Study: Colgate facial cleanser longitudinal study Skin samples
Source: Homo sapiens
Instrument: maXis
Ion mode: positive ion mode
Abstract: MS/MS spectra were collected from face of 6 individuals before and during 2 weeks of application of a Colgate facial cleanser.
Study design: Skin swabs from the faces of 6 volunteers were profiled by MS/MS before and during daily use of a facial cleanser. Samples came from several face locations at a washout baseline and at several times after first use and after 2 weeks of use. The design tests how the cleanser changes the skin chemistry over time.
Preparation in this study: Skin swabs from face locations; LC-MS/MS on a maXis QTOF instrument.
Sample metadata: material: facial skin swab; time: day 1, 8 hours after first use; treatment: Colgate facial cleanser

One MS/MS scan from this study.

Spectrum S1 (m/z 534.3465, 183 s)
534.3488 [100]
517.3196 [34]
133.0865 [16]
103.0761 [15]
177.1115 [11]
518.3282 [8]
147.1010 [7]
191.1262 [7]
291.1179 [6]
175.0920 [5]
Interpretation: Ion C23H52NO12+, likely [M+NH4]+ of C23H48O12; structure open.
Peak assignments: 103.0761 C5H11O2+; 133.0865 C6H13O3+; 147.1010 C7H15O3+; 177.1115 C8H17O4+; 191.1262 C9H19O4+; 517.3196 C23H49O12+ (loss of NH3); 534.3488 precursor
Chance of each structure for C23H48O12 [M+NH4]+: COCCOCCOCCOCCOCCOCCOCCOCCOCCOCCOCCO, p=0.38; OCCOCCOCCOCCCOCCOCCOCCOCCOCCOCCOCCO (in silico), p=0.04; not listed, p=0.58
